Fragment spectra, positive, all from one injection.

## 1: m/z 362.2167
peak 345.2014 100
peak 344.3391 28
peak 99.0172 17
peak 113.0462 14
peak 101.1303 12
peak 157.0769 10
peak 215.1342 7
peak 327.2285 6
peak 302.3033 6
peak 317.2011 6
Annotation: Ion formula C17H32NO7+; adduct and structure open. A better scan would help confirm this. RT = 714 s

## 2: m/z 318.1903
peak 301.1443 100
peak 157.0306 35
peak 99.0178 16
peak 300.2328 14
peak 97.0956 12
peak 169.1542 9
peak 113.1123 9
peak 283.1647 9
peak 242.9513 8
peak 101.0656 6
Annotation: Ion formula C15H28NO6+; adduct and structure open. A better scan would help confirm this. Some main peaks are unassigned, so the spectrum may be mixed. RT = 715 s

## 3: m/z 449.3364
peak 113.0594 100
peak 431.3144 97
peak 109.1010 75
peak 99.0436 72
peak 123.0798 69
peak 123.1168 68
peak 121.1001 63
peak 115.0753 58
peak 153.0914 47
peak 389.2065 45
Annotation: Tentative composition C26H45N2O4+. A better scan would help confirm this. Confidence 0.78. RT = 718 s.
Assigned peaks: 99.0436 C5H7O2+; 109.1010 C8H13+; 113.0594 C6H9O2+; 115.0753 C6H11O2+; 121.1001 C9H13+; 123.0798 C8H11O+; 123.1168 C9H15+; 153.0914 C9H13O2+

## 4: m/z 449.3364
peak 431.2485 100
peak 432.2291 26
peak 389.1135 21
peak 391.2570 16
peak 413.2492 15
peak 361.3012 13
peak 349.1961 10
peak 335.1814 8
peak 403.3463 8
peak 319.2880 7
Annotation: Tentative composition C26H45N2O4+. A better scan would help confirm this. RT = 718 s

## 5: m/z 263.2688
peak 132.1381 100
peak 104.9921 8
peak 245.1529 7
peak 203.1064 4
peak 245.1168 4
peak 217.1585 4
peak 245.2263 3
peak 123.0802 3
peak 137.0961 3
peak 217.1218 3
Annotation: Tentative composition C14H35N2O2+. Confidence 0.74. RT = 719 s.
Assigned peaks: 132.1381 C7H18NO+ (C7H17NO lost)

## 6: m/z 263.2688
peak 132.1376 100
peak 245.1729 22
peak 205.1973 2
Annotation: Tentative composition C14H35N2O2+. A better scan would help confirm this. Confidence 0.73. RT = 720 s.
Assigned peaks: 132.1376 C7H18NO+ (C7H17NO lost)

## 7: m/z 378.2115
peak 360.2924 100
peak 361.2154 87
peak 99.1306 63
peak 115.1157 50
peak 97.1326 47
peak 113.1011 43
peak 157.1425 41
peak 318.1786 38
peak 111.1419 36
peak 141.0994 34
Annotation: Unassigned. RT = 721 s

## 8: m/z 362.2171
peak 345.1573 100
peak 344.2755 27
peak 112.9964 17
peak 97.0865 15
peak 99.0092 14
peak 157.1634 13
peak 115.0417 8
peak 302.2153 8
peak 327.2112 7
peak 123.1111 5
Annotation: Tentative composition C17H32NO7+. A better scan would help confirm this. RT = 722 s

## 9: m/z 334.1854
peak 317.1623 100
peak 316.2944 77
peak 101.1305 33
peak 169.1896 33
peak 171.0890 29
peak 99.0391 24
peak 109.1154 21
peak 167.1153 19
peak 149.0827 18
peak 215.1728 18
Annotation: Tentative composition C15H28NO7+. A better scan would help confirm this. RT = 723 s

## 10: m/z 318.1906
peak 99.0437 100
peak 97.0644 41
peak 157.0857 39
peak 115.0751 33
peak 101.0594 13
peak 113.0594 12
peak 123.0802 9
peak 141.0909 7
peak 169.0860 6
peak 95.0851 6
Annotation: Likely formula C15H24O6 ([M+NH4]+, ion C15H28NO6+). Confidence 0.87. RT = 723 s.
Possible structures for C15H24O6 [M+NH4]+ (probability): CC=COC1C(C2COC(C)(C)O2)OC2OC(C)(C)OC21 (11%); something else (89%)
Assigned peaks: 95.0851 C7H11+; 97.0644 C6H9O+; 99.0437 C5H7O2+; 101.0594 C5H9O2+; 113.0594 C6H9O2+; 115.0751 C6H11O2+; 123.0802 C8H11O+ (C7H17NO5 lost); 141.0909 C8H13O2+ (C7H15NO4 lost); 157.0857 C8H13O3+ (C7H15NO3 lost); 169.0860 C9H13O3+ (C6H15NO3 lost)

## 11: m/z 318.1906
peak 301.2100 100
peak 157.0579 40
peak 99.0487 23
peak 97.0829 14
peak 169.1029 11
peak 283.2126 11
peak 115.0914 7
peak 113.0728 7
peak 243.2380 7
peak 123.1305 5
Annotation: Ion formula C15H28NO6+; adduct and structure open. A better scan would help confirm this. Some main peaks are unassigned, so the spectrum may be mixed. RT = 724 s

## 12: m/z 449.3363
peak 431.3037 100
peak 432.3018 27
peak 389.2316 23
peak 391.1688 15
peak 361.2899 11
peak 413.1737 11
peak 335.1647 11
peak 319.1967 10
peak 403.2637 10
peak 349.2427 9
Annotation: Tentative composition C26H45N2O4+. Confidence 0.53. RT = 727 s.
Assigned peaks: 431.3037 C26H41NO4+•

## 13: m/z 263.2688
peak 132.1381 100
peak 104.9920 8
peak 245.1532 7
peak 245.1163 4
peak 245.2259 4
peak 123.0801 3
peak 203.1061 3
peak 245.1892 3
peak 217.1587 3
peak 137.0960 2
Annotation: Tentative composition C14H35N2O2+. Confidence 0.74. RT = 728 s.
Assigned peaks: 132.1381 C7H18NO+ (C7H17NO lost)

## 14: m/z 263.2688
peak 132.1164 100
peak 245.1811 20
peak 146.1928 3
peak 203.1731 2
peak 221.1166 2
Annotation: Tentative composition C14H35N2O2+. A better scan would help confirm this. Some main peaks are unassigned, so the spectrum may be mixed. RT = 729 s

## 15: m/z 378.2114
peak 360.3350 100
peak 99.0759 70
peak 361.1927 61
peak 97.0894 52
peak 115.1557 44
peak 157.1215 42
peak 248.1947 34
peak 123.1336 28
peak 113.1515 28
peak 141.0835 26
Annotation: Tentative composition C17H32NO8+. A better scan would help confirm this. RT = 730 s

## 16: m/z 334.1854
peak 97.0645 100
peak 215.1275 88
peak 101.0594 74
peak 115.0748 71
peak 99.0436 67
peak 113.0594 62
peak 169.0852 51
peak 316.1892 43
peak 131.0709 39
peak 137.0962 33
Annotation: Likely formula C15H24O7 ([M+NH4]+, ion C15H28NO7+). A better scan would help confirm this. Confidence 0.71. RT = 731 s.
Assigned peaks: 97.0645 C6H9O+; 99.0436 C5H7O2+; 101.0594 C5H9O2+; 113.0594 C6H9O2+; 115.0748 C6H11O2+; 131.0709 C6H11O3+; 137.0962 C9H13O+ (C6H15NO6 lost); 169.0852 C9H13O3+ (C6H15NO4 lost); 215.1275 C11H19O4+ (C4H9NO3 lost)

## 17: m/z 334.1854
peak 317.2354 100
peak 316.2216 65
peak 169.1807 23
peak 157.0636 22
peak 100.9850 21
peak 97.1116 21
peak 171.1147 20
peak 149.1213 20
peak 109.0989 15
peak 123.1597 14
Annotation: Ion formula C15H28NO7+; adduct and structure open. A better scan would help confirm this. RT = 732 s

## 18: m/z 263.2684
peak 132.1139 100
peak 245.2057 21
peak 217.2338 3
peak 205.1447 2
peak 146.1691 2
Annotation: Tentative composition C14H35N2O2+. A better scan would help confirm this. Confidence 0.73. RT = 737 s

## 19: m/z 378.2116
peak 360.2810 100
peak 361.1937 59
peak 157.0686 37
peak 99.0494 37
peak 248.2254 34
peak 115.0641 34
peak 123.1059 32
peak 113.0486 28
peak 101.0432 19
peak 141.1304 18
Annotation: Tentative composition C17H32NO8+. A better scan would help confirm this. RT = 740 s

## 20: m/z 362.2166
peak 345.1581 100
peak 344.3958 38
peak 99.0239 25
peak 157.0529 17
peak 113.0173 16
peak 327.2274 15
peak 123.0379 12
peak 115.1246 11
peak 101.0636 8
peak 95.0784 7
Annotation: Ion formula C17H32NO7+; adduct and structure open. A better scan would help confirm this. RT = 740 s

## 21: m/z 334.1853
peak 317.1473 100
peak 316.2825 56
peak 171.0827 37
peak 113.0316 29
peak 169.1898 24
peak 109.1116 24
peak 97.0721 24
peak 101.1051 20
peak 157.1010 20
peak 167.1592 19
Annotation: Tentative composition C15H28NO7+. A better scan would help confirm this. RT = 741 s

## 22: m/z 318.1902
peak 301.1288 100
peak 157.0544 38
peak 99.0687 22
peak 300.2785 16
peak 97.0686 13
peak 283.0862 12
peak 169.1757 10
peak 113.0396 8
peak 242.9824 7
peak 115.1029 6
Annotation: Ion formula C15H28NO6+; adduct and structure open. A better scan would help confirm this. Some main peaks are unassigned, so the spectrum may be mixed. RT = 742 s

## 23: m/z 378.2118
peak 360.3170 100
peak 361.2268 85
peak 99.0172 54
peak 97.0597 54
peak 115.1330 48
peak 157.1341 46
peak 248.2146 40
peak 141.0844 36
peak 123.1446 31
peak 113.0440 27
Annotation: Tentative composition C17H32NO8+. A better scan would help confirm this. Some main peaks are unassigned, so the spectrum may be mixed. RT = 749 s

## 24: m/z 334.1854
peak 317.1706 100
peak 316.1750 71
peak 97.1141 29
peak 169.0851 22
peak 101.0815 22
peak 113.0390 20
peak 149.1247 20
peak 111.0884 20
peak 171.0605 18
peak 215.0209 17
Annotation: Ion formula C15H28NO7+; adduct and structure open. A better scan would help confirm this. RT = 750 s

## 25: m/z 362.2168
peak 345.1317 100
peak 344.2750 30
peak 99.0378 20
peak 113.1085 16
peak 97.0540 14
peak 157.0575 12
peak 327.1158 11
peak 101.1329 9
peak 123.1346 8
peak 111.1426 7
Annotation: Ion formula C17H32NO7+; adduct and structure open. A better scan would help confirm this. RT = 751 s

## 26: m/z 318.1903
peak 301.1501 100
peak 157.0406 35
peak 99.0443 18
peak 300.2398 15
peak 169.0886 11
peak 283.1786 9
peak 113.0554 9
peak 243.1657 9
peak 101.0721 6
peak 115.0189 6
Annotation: Ion formula C15H28NO6+; adduct and structure open. A better scan would help confirm this. RT = 752 s

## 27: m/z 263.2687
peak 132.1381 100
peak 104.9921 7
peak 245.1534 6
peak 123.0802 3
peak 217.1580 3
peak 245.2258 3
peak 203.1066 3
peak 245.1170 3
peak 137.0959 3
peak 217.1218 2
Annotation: Tentative composition C14H35N2O2+. Confidence 0.74. RT = 754 s.
Assigned peaks: 132.1381 C7H18NO+ (C7H17NO lost)

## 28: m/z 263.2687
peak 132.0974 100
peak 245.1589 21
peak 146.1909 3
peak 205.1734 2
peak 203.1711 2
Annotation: Tentative composition C14H35N2O2+. A better scan would help confirm this. Some main peaks are unassigned, so the spectrum may be mixed. RT = 755 s

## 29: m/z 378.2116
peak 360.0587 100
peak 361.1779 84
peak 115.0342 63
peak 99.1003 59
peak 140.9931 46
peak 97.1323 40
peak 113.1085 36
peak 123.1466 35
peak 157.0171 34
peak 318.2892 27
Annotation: Tentative composition C17H32NO8+. A better scan would help confirm this. RT = 759 s

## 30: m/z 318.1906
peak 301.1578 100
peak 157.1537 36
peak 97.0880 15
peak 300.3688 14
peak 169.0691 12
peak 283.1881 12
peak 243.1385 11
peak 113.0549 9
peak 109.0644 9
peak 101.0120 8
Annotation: Ion formula C15H28NO6+; adduct and structure open. A better scan would help confirm this. Some main peaks are unassigned, so the spectrum may be mixed. RT = 762 s

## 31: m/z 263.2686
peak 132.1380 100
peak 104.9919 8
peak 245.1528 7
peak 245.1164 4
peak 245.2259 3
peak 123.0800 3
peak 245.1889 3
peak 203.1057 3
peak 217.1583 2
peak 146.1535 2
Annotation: Tentative composition C14H35N2O2+. Confidence 0.74. RT = 762 s.
Assigned peaks: 132.1380 C7H18NO+ (C7H17NO lost)

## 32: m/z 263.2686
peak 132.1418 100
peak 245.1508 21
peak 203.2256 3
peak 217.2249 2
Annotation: Tentative composition C14H35N2O2+. A better scan would help confirm this. Some main peaks are unassigned, so the spectrum may be mixed. RT = 764 s

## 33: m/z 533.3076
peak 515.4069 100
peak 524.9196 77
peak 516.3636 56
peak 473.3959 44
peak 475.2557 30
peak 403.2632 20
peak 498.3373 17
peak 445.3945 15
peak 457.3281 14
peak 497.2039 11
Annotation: Tentative composition C30H45O8+. A better scan would help confirm this. RT = 765 s

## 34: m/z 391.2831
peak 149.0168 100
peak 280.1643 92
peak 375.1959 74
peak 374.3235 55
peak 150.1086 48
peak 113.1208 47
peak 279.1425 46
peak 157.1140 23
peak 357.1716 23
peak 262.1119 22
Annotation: Tentative composition C24H39O4+. A better scan would help confirm this. Some main peaks are unassigned, so the spectrum may be mixed. RT = 766 s

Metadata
Mass spectrometer: LTQ Velos ETD
Run type: blank
Method: LC-MS/MS lipidomics positive mode
Title: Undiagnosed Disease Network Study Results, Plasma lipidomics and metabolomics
